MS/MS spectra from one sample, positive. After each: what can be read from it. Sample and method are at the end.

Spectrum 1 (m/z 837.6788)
146.982  11 <C2H5NaO4P+>
614.623  2
632.633  2
654.616  100
778.609  47 <C44H86NNaO6P+ (C3H9N lost)>
837.682  4 <C47H95N2NaO6P+ (precursor)>
ID: Likely the lipid SM 42:1;O2 (C47H95N2O6P, [M+Na]+). Confidence 0.83. tR 24.1 min.

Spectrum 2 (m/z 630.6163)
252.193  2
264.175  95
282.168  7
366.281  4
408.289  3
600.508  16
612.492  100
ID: Composition C42H80NO2+; not identified further. This scan alone may not settle the call. Much of the strong signal is not assigned to this ion. tR 24.2 min.

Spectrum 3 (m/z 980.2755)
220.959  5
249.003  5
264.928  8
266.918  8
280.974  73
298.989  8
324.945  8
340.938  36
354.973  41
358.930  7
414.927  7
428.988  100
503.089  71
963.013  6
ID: Likely siloxane background ion. This scan alone may not settle the call. Confidence 0.93. tR 24.5 min.

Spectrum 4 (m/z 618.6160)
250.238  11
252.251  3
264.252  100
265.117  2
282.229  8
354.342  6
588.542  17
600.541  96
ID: Composition C41H80NO2+; not identified further. This scan alone may not settle the call. Much of the strong signal is not assigned to this ion. tR 24.7 min.

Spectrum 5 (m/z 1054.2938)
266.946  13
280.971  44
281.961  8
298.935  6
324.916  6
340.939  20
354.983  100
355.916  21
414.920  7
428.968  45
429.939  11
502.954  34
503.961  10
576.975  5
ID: Likely siloxane background ion. This scan alone may not settle the call. Confidence 0.93. tR 24.8 min.

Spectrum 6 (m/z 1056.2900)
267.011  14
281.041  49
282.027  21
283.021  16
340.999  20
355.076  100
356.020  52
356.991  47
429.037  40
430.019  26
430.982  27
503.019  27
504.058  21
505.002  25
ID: Likely siloxane background ion. This scan alone may not settle the call. Confidence 0.93. tR 24.8 min.

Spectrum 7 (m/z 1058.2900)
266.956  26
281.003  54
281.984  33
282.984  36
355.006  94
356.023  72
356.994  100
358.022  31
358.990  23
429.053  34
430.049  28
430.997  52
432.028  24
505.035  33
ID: Likely siloxane background ion. This scan alone may not settle the call. Confidence 0.93. tR 24.8 min.

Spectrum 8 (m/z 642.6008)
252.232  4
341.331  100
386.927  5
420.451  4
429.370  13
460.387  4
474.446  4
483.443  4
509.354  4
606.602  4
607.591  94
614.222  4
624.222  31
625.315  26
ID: Tentative composition C39H80NO5+. tR 24.9 min.

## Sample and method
Instrument: LTQ Velos ETD
Study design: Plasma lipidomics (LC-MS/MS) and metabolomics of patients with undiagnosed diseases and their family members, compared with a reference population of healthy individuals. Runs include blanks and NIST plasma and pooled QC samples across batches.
Run type: pooled QC
Method: LC-MS/MS lipidomics, positive mode
Dataset: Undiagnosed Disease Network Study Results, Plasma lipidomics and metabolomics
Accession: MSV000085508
